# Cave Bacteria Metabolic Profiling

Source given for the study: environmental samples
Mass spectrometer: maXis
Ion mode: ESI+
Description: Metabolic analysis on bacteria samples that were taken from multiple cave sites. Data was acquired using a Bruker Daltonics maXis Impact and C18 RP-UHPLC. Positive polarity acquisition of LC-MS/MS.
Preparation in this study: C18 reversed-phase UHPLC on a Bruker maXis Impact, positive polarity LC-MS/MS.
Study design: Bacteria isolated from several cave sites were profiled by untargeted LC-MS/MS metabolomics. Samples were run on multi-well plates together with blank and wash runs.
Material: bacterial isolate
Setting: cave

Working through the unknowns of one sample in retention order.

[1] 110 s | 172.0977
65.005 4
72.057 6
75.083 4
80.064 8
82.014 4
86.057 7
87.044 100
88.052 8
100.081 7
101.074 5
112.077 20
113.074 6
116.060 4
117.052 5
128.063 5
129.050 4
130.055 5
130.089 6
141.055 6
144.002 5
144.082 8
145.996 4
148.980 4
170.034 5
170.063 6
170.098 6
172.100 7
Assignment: The ion is C8H14NO3+. A better scan would help confirm this. Confidence 0.96.

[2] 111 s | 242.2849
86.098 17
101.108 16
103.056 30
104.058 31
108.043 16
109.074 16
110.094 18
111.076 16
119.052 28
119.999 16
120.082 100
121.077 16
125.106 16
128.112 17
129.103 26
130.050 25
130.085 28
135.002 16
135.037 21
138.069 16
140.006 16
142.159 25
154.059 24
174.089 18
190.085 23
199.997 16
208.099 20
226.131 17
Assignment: Tentative composition C16H36N+. Some main peaks are unassigned, so the spectrum may be mixed.

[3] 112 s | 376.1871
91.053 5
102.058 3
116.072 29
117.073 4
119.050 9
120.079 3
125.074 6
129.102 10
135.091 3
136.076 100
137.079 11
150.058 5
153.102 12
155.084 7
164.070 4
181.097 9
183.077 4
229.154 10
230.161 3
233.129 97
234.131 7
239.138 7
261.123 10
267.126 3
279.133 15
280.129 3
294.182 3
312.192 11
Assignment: Fragment formulas: 279.133 C14H19N2O4+, 261.123 C14H17N2O3+, 233.129 C13H17N2O2+, 153.102 C8H13N2O+, 136.076 C8H10NO+, 116.072 C5H10NO2+. Tentatively Pro-Tyr-Pro, O=C(NC(Cc1ccc(O)cc1)C(=O)N1CCCC1C(=O)O)C1CCCN1 or a related isomer (C19H25N3O5, [M+H]+). Confidence 0.60.
Possible structures for C19H25N3O5 [M+H]+ (probability): Pro-Tyr-Pro, O=C(NC(Cc1ccc(O)cc1)C(=O)N1CCCC1C(=O)O)C1CCCN1, p=60%; Tyr-Pro-Pro, NC(Cc1ccc(O)cc1)C(=O)N1CCCC1C(=O)N1CCCC1C(=O)O, p=8%; other, p=32%

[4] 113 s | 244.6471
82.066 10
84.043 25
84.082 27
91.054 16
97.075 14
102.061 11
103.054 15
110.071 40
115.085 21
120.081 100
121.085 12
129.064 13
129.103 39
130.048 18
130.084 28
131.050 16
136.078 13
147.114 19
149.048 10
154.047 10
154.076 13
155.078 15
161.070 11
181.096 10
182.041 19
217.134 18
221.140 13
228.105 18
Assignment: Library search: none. No formula scored well.

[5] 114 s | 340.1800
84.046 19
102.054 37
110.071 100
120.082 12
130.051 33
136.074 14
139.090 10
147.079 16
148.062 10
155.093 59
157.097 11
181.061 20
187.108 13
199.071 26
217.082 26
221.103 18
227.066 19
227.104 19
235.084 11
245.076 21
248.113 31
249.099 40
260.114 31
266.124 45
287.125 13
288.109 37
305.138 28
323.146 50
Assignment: Reads as metal adduct ion. Confidence 0.62.

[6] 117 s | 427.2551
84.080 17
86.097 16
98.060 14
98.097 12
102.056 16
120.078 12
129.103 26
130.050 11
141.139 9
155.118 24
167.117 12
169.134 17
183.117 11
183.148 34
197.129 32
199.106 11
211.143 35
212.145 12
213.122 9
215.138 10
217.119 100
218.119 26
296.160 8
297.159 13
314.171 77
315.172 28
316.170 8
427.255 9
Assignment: Tentative composition C20H35N4O6+. Confidence 0.58.

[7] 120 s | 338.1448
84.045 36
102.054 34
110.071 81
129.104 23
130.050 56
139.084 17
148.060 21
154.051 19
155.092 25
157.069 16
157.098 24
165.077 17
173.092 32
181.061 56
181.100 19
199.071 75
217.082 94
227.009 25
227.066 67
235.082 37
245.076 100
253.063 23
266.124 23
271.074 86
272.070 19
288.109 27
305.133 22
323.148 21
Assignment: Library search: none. No formula scored well. Small ions: 129.104 C6H13N2O+, 102.054 C4H8NO2+, 84.045 C4H6NO+. Often a marker: 84.045 (glutamate or glutamine fragment); isomers are possible.

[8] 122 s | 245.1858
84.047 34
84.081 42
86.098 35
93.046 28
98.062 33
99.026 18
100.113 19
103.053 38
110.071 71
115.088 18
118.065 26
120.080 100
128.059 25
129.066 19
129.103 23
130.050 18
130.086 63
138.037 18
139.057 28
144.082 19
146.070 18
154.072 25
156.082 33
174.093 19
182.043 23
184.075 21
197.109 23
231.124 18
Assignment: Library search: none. Candidate ion formulas, none certain: C12H25N2O3+ 0.22. Small ions: 100.113 C6H14N+, 86.098 C5H12N+, 84.081 C5H10N+. Often a marker: 84.081 (lysine or pipecolate immonium); isomers are possible.

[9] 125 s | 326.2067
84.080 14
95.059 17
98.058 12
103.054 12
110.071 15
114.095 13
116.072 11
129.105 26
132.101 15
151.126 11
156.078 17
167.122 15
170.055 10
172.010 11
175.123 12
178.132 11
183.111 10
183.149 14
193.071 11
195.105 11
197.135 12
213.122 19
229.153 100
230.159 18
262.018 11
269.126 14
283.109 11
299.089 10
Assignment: Likely formula C16H27N3O4 ([M+H]+, ion C16H28N3O4+). A better scan would help confirm this. Confidence 0.76.
Possible structures for C16H27N3O4 [M+H]+ (probability): Pro-Pro-Ile, CCC(C)C(NC(=O)C1CCCN1C(=O)C1CCCN1)C(=O)O, p=10%; CC(C)C(NC(=O)C1CCN(C(=O)C2CCCN2)CC1)C(=O)O, p=3%; other, p=87%

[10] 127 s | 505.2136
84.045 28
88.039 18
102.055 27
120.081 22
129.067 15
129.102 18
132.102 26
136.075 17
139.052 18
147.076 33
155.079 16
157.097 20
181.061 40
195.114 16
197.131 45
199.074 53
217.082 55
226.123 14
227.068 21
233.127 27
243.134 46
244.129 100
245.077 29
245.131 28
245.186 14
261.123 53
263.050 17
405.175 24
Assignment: Likely formula C20H32N4O11 ([M+H]+, ion C20H33N4O11+). A better scan would help confirm this. Confidence 0.93.

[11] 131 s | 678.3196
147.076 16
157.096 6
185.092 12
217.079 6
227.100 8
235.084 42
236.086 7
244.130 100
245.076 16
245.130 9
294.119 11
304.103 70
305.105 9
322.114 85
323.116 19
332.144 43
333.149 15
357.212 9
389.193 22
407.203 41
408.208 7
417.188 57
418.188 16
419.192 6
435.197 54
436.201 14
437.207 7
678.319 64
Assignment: Tentative composition C29H44N9O10+. Confidence 0.61.

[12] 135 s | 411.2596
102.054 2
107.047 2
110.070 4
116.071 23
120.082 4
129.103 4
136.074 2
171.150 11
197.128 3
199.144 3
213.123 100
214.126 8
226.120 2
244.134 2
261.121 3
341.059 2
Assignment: Fragments: 213.123 C10H17N2O3+, 116.071 C5H10NO2+. Likely CC(C)C(N)C(=O)NC(C(=O)N1CCCC1C(=O)N1CCCC1C(=O)O)C(C)C or a close isomer (C20H34N4O5, [M+H]+). Confidence 0.75.
Possible structures for C20H34N4O5 [M+H]+ (probability): CC(C)C(N)C(=O)NC(C(=O)N1CCCC1C(=O)N1CCCC1C(=O)O)C(C)C, p=75%; other, p=25%

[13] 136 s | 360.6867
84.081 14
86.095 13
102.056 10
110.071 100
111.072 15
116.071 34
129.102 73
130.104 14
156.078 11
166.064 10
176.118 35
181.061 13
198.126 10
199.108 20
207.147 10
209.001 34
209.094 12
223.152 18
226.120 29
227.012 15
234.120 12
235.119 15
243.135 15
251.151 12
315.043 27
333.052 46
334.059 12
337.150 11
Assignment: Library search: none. No formula scored well. Small ions: 116.071 C5H10NO2+, 86.095 C5H12N+, 84.081 C5H10N+.

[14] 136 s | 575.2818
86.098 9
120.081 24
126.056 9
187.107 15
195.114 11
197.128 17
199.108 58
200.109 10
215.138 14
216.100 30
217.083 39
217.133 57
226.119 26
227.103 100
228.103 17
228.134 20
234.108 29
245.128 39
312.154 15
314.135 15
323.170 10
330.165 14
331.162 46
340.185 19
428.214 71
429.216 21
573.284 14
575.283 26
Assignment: Likely NC(=O)CCC(NC(=O)C1CCCN1C(=O)C1CCCN1C(=O)C(N)Cc1ccccc1)C(=O)NC(CO)C(=O)O or a close isomer (C27H38N6O8, [M+H]+). Class: Polypeptides. Confidence 0.71.
Possible structures for C27H38N6O8 [M+H]+ (probability): NC(=O)CCC(NC(=O)C1CCCN1C(=O)C1CCCN1C(=O)C(N)Cc1ccccc1)C(=O)NC(CO)C(=O)O, p=71%; other, p=29%

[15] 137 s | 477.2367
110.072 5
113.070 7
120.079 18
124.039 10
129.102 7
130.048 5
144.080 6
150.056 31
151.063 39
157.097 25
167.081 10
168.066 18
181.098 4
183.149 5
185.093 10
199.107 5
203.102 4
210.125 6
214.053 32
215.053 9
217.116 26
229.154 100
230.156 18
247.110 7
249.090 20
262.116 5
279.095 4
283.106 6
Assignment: Fragment formulas: 229.154 C11H21N2O3+, 214.053 C9H12NO3S+. Likely formula C20H36N4O7S ([M+H]+, ion C20H37N4O7S+). Confidence 0.84.

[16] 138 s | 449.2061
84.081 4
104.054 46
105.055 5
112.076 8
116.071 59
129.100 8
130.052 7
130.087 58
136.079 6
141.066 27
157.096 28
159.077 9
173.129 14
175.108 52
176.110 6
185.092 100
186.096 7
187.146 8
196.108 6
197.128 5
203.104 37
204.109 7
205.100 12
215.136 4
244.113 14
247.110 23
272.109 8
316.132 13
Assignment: Fragments: 185.092 C8H13N2O3+, 116.071 C5H10NO2+. Tentatively CSCCC(NC(=O)C(NC(=O)C(N)C(C)O)C(C)O)C(=O)N1CCCC1C(=O)O or a related isomer (C18H32N4O7S, [M+H]+). Confidence 0.58.
Possible structures for C18H32N4O7S [M+H]+ (probability): CSCCC(NC(=O)C(NC(=O)C(N)C(C)O)C(C)O)C(=O)N1CCCC1C(=O)O, p=58%; other, p=42%

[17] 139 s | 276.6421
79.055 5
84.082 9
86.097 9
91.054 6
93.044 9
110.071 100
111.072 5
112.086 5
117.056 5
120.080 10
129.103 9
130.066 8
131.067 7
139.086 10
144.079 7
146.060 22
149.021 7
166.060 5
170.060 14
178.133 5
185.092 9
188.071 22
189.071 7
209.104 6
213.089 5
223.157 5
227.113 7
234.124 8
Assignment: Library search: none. No formula scored well.

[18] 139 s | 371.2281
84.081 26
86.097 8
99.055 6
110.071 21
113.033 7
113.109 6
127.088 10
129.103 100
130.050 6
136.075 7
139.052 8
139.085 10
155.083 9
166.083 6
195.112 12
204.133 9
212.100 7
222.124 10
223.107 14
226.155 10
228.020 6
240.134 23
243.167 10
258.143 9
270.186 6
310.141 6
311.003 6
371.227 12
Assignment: Tentative composition C17H31N4O5+. This spectrum alone may not be enough to confirm it. Confidence 0.58.

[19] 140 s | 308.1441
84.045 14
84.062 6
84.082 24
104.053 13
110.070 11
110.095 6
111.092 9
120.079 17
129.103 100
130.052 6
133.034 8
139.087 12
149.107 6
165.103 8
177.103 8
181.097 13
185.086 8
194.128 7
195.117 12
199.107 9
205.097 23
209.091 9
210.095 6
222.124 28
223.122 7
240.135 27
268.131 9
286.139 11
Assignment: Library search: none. Candidate ion formulas, none certain: C11H22N3O7+ 0.11. Small ions: 84.082 C5H10N+, 84.045 C4H6NO+. Often a marker: 84.082 (lysine or pipecolate immonium); isomers are possible.
